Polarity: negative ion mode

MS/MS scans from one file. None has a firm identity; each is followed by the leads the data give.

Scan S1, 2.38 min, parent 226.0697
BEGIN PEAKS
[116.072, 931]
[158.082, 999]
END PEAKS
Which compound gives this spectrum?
Likely formula C7H13NO3 ([M-H+HCOONa]-, ion C8H13NNaO5-). Another ion of the same compound would help confirm this.
Assigned peaks: 158.082 = C7H12NO3- (loss of CHNaO2) | 116.072 = C5H10NO2- (loss of C3H3NaO3)

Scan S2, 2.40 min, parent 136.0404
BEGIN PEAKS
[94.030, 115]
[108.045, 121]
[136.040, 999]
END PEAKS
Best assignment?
Likely formula C7H7NO2 ([M-H]-, ion C7H6NO2-).
Assigned peaks: 136.040 = C7H6NO2- precursor | 108.045 = C6H6NO- (loss of CO) | 94.030 = C5H4NO- (loss of C2H2O)

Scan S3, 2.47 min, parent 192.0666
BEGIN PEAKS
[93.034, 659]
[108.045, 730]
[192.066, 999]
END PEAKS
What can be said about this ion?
Composition C10H10NO3-; not identified further.
Assigned peaks: 192.066 = C10H10NO3- precursor | 108.045 = C6H6NO- (loss of C4H4O2) | 93.034 = C6H5O- (loss of C4H5NO2)

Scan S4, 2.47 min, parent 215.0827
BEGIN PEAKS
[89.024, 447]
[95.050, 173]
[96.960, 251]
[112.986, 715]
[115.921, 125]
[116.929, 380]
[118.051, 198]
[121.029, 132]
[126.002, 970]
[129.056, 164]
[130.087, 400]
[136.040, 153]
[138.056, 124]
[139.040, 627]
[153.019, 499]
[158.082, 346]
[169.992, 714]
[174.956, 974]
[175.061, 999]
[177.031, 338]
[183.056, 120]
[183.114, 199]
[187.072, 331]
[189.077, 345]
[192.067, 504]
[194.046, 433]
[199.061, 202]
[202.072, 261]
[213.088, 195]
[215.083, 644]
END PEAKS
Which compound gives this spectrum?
Neutral losses: CH4O to 183.056. Low-mass fragments fit 95.050 C6H7O-.

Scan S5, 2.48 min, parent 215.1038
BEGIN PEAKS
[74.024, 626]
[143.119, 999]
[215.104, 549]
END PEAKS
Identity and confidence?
Likely formula C9H16N2O4 ([M-H]-, ion C9H15N2O4-). Likely class: Carboxylic acids and derivatives.
Assigned peaks: 215.104 = C9H15N2O4- precursor | 143.119 = C7H15N2O- (loss of C2O3) | 74.024 = C2H4NO2- (loss of C7H11NO2)

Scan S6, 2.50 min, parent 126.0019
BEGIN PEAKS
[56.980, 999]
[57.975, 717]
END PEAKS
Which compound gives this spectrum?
Likely formula C5H5NOS ([M-H]-, ion C5H4NOS-).
Structure candidates for C5H5NOS [M-H]-, most likely first: 2-sulfanyl-1H-pyridin-4-one, O=c1cc[nH]c(S)c1 (11%) | 2-Acetylthiazole, CC(=O)c1nccs1 (4%) | not listed (85%)
Assigned peaks: 57.975 = CNS- (loss of C4H4O) | 56.980 = C2HS- (loss of C3H3NO)

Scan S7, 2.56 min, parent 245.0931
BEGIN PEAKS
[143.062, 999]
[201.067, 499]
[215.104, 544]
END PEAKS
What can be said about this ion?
Tentative composition C13H13N2O3-.
Assigned peaks: 201.067 = C11H9N2O2- (loss of C2H4O) | 143.062 = C9H7N2- (loss of C4H6O3)

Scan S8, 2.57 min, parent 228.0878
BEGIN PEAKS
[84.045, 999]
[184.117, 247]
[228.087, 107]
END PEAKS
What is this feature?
Likely formula C10H15NO5 ([M-H]-, ion C10H14NO5-).
Assigned peaks: 228.087 = C10H14NO5- precursor | 84.045 = C4H6NO- (loss of C6H8O4)

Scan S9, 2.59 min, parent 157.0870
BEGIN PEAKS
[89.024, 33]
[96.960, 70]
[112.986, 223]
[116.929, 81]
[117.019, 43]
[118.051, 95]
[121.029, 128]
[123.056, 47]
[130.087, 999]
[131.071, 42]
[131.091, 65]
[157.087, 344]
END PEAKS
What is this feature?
Tentative composition C8H13O3-. Much of the strong signal is not assigned to this ion.

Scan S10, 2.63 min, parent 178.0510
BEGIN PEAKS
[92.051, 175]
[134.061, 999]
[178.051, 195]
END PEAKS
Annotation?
[M-H]- of C9H9NO3; best candidate, uncertain: 4-Acetamidobenzoic acid, CC(=O)Nc1ccc(C(=O)O)cc1.
Structure candidates for C9H9NO3 [M-H]-, most likely first: 4-Acetamidobenzoic acid, CC(=O)Nc1ccc(C(=O)O)cc1 (66%) | N-Acetylanthranilic acid, CC(=O)Nc1ccccc1C(=O)O (6%) | not listed (28%)
Assigned peaks: 178.051 = C9H8NO3- precursor | 134.061 = C8H8NO- (loss of CO2) | 92.051 = C6H6N- (loss of C3H2O3)

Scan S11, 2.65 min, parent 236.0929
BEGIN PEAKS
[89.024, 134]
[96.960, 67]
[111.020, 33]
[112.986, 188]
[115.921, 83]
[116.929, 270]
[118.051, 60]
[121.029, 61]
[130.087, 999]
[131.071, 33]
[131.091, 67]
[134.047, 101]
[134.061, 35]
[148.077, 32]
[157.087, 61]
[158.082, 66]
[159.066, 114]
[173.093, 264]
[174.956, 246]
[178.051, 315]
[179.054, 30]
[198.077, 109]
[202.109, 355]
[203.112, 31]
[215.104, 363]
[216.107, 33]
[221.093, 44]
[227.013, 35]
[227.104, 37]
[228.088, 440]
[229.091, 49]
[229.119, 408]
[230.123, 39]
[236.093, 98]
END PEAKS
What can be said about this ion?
Low-mass fragments fit 173.093 C7H13N2O3-, 158.082 C7H12NO3-, 157.087 C8H13O3-, 134.047 C5H4N5-, 130.087 C6H12NO2-, 118.051 C4H8NO3-, 89.024 C3H5O3-.

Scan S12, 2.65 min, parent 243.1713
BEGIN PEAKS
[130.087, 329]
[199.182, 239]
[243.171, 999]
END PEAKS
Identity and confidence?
Likely formula C12H24N2O3 ([M-H]-, ion C12H23N2O3-). Likely class: Carboxylic acids and derivatives.
Structure candidates for C12H24N2O3 [M-H]-, most likely first: Leucylleucine, CC(C)CC(N)C(=O)NC(CC(C)C)C(=O)O (30%) | H-Leu-Ile-OH, CCC(C)C(NC(=O)C(N)CC(C)C)C(=O)O (13%) | H-Ile-Leu-OH, CCC(C)C(N)C(=O)NC(CC(C)C)C(=O)O (5%) | Isoleucylisoleucine, CCC(C)C(N)C(=O)NC(C(=O)O)C(C)CC (4%) | not listed (48%)
Assigned peaks: 243.171 = C12H23N2O3- precursor | 199.182 = C11H23N2O- (loss of CO2) | 130.087 = C6H12NO2- (loss of C6H11NO)

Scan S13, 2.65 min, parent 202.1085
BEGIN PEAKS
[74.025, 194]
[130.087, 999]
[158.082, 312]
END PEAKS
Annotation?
Likely formula C9H17NO4 ([M-H]-, ion C9H16NO4-). Likely class: Carboxylic acids and derivatives.
Assigned peaks: 158.082 = C7H12NO3- (loss of C2H4O) | 130.087 = C6H12NO2- (loss of C3H4O2) | 74.025 = C2H4NO2- (loss of C7H12O2)

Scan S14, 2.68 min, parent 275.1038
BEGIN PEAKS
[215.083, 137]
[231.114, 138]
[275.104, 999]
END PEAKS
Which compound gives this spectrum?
Composition C14H15N2O4-; not identified further.
Assigned peaks: 275.104 = C14H15N2O4- precursor | 231.114 = C13H15N2O2- (loss of CO2) | 215.083 = C12H11N2O2- (loss of C2H4O2)

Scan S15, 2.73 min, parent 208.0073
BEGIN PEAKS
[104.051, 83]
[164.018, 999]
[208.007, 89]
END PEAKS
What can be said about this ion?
Likely formula C9H7NO3S ([M-H]-, ion C9H6NO3S-).
Assigned peaks: 208.007 = C9H6NO3S- precursor | 164.018 = C8H6NOS- (loss of CO2) | 104.051 = C7H6N- (loss of C2O3S)

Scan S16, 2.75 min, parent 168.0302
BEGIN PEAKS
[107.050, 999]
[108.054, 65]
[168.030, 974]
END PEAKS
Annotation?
Tentative composition C7H6NO4-. Much of the strong signal is not assigned to this ion.
